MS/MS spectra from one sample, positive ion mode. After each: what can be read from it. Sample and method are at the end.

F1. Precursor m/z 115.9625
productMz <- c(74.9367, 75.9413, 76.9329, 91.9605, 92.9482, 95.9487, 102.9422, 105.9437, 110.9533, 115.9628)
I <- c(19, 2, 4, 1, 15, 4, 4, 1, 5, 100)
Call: Likely inorganic or metal-containing ion. Confidence 0.80. Eluted at 14.6 min.

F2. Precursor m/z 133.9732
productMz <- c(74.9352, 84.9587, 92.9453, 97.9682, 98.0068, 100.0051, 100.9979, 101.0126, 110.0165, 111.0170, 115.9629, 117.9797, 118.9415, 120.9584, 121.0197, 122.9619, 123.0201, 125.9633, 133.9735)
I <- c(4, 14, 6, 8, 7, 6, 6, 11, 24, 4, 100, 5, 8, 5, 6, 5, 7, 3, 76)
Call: Reads as nickel adduct ion (NiC2H6NO2+). Confidence 0.84. Eluted at 14.6 min.

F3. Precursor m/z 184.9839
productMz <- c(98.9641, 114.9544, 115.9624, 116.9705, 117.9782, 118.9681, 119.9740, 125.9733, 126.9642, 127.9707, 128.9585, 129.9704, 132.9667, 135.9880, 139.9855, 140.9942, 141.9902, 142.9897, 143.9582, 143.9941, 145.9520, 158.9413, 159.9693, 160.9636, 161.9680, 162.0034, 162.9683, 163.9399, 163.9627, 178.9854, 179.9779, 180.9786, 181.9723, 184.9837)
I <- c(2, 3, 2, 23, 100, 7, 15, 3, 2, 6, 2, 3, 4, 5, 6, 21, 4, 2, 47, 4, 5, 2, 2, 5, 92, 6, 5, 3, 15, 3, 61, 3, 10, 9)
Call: Likely inorganic or metal-containing ion. Confidence 0.80. Eluted at 14.7 min.

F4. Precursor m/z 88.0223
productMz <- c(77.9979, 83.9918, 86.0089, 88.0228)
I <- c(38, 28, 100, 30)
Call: The ion is C3H6NS+. A better scan would help confirm this. Eluted at 14.7 min.

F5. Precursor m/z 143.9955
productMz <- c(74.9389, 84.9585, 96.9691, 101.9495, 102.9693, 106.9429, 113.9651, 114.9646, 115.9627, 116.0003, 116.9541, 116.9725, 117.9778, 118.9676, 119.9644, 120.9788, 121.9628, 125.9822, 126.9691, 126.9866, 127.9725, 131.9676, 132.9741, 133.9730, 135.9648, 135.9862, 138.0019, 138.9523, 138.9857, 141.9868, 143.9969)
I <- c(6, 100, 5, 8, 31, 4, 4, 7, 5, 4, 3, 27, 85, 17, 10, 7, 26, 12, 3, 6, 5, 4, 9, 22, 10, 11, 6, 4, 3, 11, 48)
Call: Likely inorganic or metal-containing ion. Confidence 0.80. Eluted at 14.7 min.

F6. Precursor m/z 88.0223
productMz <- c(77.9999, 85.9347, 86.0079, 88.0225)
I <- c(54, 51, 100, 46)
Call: The ion is C3H6NS+. A better scan would help confirm this. Eluted at 14.7 min.

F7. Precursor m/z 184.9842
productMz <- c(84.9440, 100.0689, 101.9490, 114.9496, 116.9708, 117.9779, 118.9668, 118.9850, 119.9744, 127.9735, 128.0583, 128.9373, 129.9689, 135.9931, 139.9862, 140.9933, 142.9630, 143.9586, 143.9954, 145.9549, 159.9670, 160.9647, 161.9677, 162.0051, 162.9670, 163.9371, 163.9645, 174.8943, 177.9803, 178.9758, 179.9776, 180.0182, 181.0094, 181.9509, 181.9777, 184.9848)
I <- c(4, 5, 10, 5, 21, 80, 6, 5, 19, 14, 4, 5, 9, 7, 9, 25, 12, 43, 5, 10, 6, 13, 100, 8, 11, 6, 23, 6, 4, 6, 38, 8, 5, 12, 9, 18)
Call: Likely inorganic or metal-containing ion. Confidence 0.80. Eluted at 14.7 min.

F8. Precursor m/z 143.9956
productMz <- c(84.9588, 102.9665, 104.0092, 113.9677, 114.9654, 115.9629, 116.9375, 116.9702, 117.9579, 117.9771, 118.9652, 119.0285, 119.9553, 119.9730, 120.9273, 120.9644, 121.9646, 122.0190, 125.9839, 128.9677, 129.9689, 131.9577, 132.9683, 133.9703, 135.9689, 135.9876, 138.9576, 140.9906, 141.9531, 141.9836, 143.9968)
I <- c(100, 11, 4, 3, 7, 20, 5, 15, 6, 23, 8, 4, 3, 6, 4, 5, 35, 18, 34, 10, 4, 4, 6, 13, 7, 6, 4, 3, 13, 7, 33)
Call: Likely inorganic or metal-containing ion. Confidence 0.80. Eluted at 14.7 min.

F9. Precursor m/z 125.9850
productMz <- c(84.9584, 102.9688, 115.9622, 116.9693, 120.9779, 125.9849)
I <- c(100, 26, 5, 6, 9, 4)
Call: Reads as calcium adduct ion (CaC3H4NO2+). Confidence 0.89. Eluted at 14.7 min.

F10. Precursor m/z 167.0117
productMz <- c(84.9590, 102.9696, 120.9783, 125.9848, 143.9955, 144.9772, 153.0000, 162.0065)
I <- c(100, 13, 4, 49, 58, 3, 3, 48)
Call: Likely inorganic or metal-containing ion. Confidence 0.80. Eluted at 14.7 min.

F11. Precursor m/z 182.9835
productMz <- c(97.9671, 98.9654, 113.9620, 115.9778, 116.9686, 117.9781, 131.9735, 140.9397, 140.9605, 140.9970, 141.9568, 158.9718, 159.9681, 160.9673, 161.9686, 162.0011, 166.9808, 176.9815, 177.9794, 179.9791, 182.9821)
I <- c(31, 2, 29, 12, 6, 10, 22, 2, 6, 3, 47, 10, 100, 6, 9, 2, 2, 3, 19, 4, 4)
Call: Likely inorganic or metal-containing ion. Confidence 0.80. Eluted at 14.7 min.

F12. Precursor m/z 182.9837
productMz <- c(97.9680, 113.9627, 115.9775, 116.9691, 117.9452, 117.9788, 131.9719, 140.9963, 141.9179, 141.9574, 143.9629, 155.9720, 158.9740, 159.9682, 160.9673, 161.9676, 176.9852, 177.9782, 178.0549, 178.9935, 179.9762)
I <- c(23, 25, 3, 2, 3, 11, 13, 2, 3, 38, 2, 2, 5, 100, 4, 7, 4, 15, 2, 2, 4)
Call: Likely inorganic or metal-containing ion. Confidence 0.80. Eluted at 14.7 min.

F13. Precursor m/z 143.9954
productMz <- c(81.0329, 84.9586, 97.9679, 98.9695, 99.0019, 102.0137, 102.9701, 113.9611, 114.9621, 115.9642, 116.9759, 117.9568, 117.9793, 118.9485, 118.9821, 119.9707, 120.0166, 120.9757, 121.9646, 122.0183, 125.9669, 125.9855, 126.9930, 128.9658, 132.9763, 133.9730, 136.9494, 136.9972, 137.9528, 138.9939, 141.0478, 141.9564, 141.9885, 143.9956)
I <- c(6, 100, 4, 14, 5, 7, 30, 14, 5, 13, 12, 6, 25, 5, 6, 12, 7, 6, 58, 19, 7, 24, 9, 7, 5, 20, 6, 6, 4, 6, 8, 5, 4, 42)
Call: Likely inorganic or metal-containing ion. Confidence 0.80. Eluted at 14.7 min.

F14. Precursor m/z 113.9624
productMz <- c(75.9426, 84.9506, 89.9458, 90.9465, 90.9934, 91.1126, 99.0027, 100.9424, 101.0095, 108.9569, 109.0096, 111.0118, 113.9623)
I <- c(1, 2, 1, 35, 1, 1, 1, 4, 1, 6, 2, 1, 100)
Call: Likely inorganic or metal-containing ion. A better scan would help confirm this. Confidence 0.70. Eluted at 14.7 min.

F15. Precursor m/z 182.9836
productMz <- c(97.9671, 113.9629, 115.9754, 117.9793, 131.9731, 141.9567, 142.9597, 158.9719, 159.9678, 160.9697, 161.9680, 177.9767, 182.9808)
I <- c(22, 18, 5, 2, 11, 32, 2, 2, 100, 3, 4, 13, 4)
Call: Likely inorganic or metal-containing ion. Confidence 0.80. Eluted at 14.7 min.

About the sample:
Sample origin: Citrus sinensis
Mass spectrometer: maXis 4G
Preparation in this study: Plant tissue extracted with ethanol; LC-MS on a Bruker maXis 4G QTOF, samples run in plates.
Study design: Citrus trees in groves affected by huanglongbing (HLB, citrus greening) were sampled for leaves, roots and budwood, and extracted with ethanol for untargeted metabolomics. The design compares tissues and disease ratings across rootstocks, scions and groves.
Hlb disease rating: 3
Material: Roots
Strain: Valencia
Genotype: rootstock: Swingle
Title: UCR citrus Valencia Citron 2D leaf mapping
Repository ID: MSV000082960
